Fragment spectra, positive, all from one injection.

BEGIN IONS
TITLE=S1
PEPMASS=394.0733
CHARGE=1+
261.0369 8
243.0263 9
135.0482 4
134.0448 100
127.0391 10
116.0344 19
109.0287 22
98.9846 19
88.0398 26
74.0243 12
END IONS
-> Small ions: 127.0391 C6H7O3+, 116.0344 C4H6NO3+, 109.0287 C6H5O2+, 88.0398 C3H6NO2+, 74.0243 C2H4NO2+. It comes off at 18 s.

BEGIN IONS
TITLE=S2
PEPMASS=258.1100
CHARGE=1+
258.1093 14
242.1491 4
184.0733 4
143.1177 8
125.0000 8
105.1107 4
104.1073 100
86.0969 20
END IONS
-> Tentative formulas, best first: C8H21NO6P+ (score 0.65, explains 54%). Under C8H21NO6P+: assigned ions: 184.0733 C5H15NO4P+, 125.0000 C2H6O4P+, 104.1073 C5H14NO+, 86.0969 C5H12N+. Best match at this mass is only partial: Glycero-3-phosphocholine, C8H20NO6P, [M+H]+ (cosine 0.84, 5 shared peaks). It comes off at 38 s.

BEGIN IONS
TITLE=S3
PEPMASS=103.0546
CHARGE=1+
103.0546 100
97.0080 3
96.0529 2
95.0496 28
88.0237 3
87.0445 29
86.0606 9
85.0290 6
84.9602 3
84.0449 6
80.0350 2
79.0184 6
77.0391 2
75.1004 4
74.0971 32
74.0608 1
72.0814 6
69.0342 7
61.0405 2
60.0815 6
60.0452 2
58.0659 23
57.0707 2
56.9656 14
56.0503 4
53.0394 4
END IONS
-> Tentative composition C8H7+. Possibly formed in the source. It comes off at 32 s.

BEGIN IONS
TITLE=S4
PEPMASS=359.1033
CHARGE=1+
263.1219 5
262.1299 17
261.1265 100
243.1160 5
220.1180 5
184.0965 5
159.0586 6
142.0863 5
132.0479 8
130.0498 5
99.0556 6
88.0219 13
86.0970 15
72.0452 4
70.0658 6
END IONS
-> Tentatively Phosphopantetheine, CC(C)(COP(=O)(O)O)C(O)C(=O)NCCC(=O)NCCS (C11H23N2O7PS, [M+H]+). Class: Organic phosphoric acids and derivatives. (p = 0.68). It comes off at 36 s.
Ranked candidates for C11H23N2O7PS [M+H]+: Phosphopantetheine, CC(C)(COP(=O)(O)O)C(O)C(=O)NCCC(=O)NCCS, p=68%; 4'-Phosphopantetheine, CC(C)(COO[PH](=O)O)C(O)C(=O)NCCC(=O)NCCS, p=8%; not listed, p=24%
Peaks: 261.1265 C11H21N2O3S+; 184.0965 C9H14NO3+; 159.0586 C6H11N2OS+; 142.0863 C7H12NO2+; 132.0479 C5H10NOS+; 130.0498 C5H8NO3+; 99.0556 C4H7N2O+; 88.0219 C3H6NS+; 86.0970 C5H12N+; 72.0452 C3H6NO+; 70.0658 C4H8N+

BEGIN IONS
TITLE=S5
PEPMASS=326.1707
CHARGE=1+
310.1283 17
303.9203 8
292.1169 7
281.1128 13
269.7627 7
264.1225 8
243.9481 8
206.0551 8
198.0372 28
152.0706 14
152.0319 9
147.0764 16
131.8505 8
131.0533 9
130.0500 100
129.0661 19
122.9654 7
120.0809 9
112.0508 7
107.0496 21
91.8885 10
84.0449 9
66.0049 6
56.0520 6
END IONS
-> Tentative composition C15H24N3O5+. Class: Carboxylic acids and derivatives. (p = 0.60). It comes off at 41 s.
Ranked candidates for C15H20N2O5 [M+NH4]+: COc1ccc(CCC(=O)NC(CCC(N)=O)C(=O)O)cc1, p=8%; NC(=O)CCC(NC(=O)CCCc1ccc(O)cc1)C(=O)O (in silico), p=4%; not listed, p=88%
Peaks: 152.0706 C8H10NO2+; 147.0764 C5H11N2O3+; 130.0500 C5H8NO3+; 129.0661 C5H9N2O2+; 120.0809 C8H10N+; 112.0508 C4H6N3O+; 107.0496 C7H7O+; 84.0449 C4H6NO+

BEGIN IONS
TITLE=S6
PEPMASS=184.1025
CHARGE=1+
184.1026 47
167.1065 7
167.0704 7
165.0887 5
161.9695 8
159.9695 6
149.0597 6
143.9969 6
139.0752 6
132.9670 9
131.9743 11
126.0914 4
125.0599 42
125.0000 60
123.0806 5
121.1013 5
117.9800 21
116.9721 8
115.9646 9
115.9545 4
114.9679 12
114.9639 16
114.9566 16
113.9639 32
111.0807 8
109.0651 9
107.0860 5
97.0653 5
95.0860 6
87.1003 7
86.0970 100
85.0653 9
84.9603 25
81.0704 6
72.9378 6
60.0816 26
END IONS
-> Small ions: 107.0860 C8H11+. It comes off at 57 s.

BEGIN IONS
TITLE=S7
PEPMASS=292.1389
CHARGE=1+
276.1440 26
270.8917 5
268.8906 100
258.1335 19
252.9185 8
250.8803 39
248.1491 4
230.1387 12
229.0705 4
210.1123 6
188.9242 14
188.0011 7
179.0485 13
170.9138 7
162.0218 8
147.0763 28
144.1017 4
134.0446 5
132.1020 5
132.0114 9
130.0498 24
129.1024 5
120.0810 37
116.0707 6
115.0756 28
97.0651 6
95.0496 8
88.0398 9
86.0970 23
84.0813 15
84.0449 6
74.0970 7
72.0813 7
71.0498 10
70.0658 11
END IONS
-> The ion is C12H22NO7+. A better scan would help confirm this. Some main peaks are unassigned, so the spectrum may be mixed. It comes off at 27 s.

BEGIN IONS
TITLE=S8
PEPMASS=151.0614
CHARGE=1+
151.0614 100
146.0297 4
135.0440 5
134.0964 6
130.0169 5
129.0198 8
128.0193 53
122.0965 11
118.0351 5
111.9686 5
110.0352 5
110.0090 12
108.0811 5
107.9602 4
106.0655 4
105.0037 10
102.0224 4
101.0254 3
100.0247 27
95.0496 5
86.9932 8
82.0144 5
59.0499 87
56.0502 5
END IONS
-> Tentative composition C6H7N4O+. The call may need more than this one scan. It comes off at 29 s.

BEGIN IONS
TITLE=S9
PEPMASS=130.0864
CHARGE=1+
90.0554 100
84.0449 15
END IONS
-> C6H12NO2+; most likely C6H11NO2 as [M+H]+. No structure assigned. Class: Carboxylic acids and derivatives. (p = 0.87). It comes off at 14 s.
Ranked candidates for C6H11NO2 [M+H]+: 2-(prop-1-en-2-ylamino)propanoic acid, C=C(C)NC(C)C(=O)O, p=17%; not listed, p=83%
Peaks: 90.0554 C3H8NO2+; 84.0449 C4H6NO+

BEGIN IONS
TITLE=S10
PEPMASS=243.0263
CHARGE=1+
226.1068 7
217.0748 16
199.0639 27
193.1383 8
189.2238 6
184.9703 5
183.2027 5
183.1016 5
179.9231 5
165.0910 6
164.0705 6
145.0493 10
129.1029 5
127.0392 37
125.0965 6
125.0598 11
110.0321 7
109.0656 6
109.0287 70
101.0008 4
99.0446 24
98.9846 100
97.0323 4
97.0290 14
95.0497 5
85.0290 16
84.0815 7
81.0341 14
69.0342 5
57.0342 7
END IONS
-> The ion is C6H12O8P+. (p = 0.93). It comes off at 55 s.
Ranked candidates for C6H13O9P [M+H-H2O]+: Glucose 6-phosphate, O=P(O)(O)OCC1OC(O)C(O)C(O)C1O, p=23%; not listed, p=77%
Peaks: 145.0493 C6H9O4+; 127.0392 C6H7O3+; 109.0287 C6H5O2+; 101.0008 H6O4P+; 99.0446 C5H7O2+; 98.9846 H4O4P+; 97.0290 C5H5O2+; 95.0497 C6H7O+; 85.0290 C4H5O2+; 81.0341 C5H5O+; 69.0342 C4H5O+; 57.0342 C3H5O+

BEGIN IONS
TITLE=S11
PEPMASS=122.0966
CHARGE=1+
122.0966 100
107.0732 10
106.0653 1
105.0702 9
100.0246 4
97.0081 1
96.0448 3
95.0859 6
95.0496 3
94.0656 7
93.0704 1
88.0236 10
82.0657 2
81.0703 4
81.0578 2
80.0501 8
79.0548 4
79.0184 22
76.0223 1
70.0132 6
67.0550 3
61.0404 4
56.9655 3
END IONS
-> Tentative composition C8H12N+. A better scan would help confirm this. It comes off at 43 s.

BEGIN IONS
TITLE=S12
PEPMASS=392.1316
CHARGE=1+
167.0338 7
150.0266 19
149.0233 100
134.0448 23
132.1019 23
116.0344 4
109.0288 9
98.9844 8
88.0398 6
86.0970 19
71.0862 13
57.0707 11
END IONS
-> Small ions: 149.0233 C8H5O3+, 132.1019 C6H14NO2+, 109.0288 C6H5O2+, 88.0398 C3H6NO2+, 86.0970 C5H12N+. Commonly read as 149.0233 (phthalate), 86.0970 (leucine or isoleucine immonium), though other structures fit. Tentative formulas, best first: C14H27KNO9+ (score 0.20, explains 68%); C17H23NNaO8+ (score 0.18, explains 71%). It comes off at 23 s.

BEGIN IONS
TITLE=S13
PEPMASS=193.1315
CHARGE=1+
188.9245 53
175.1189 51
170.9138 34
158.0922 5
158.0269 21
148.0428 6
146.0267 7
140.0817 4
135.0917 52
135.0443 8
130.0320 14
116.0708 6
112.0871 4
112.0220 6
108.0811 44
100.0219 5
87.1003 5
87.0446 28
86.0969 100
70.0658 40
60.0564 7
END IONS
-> Small ions: 135.0917 C8H11N2+, 116.0708 C5H10NO2+, 86.0969 C5H12N+. Commonly read as 86.0969 (leucine or isoleucine immonium), though other structures fit. It comes off at 26 s.

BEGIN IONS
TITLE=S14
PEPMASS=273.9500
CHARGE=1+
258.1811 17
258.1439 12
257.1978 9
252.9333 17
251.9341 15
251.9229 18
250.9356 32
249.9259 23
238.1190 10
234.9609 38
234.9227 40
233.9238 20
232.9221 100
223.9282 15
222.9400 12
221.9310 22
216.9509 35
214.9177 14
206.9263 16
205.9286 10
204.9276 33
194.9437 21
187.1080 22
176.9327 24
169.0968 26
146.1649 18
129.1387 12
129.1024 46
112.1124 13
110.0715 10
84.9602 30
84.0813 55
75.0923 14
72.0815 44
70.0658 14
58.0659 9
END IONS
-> Likely inorganic or metal-containing ion. A better scan would help confirm this. (p = 0.78). It comes off at 12 s.

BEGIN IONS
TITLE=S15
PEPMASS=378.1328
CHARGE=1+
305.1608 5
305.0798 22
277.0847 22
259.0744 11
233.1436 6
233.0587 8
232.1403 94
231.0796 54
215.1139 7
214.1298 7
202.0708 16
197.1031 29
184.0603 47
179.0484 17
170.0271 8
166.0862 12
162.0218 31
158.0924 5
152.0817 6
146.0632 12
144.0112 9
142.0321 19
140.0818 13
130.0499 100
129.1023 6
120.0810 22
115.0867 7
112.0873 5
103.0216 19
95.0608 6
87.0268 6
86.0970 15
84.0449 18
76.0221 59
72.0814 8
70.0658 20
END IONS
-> Small ions: 158.0924 C6H12N3O2+, 152.0817 C7H10N3O+, 140.0818 C6H10N3O+, 130.0499 C5H8NO3+, 129.1023 C6H13N2O+, 120.0810 C8H10N+, 115.0867 C5H11N2O+, 112.0873 C5H10N3+, 95.0608 C5H7N2+, 86.0970 C5H12N+, 84.0449 C4H6NO+. Commonly read as 120.0810 (phenylalanine immonium), 84.0449 (glutamate or glutamine fragment), though other structures fit. It comes off at 30 s.

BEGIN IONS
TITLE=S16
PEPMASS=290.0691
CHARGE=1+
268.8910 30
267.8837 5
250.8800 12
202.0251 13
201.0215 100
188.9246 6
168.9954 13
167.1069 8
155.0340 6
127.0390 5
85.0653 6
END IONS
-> Tentative composition C11H16NO6S+. Class: Carboxylic acids and derivatives. (p = 0.72). It comes off at 61 s.
Peaks: 201.0215 C8H9O4S+; 168.9954 C7H5O3S+; 167.1069 C10H15O2+; 155.0340 C7H7O4+; 127.0390 C6H7O3+; 85.0653 C5H9O+

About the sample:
Organism: Homo sapiens
MS platform: Q Exactive
Study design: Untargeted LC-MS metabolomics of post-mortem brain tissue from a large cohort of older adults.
Run details: material: brain tissue
Dataset: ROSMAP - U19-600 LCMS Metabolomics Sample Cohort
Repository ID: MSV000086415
